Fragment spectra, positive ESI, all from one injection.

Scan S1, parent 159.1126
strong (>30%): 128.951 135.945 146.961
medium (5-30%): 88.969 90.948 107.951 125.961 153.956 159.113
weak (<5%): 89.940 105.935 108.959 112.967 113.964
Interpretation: Ion formula probably C7H15N2O2+. The call may need more than this one scan. Some main peaks are unassigned, so the spectrum may be mixed. Retention 0.5 min.

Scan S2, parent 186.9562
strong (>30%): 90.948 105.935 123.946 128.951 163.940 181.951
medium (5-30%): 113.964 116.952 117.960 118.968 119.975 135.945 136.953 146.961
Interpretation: Likely inorganic or metal-containing ion. Retention 0.5 min.

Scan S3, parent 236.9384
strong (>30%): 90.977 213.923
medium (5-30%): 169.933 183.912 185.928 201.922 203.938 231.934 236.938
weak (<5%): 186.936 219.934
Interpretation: Likely inorganic or metal-containing ion. Retention 0.6 min.

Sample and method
MS platform: Q Exactive
This injection: method: positive mode; run type: blank
Data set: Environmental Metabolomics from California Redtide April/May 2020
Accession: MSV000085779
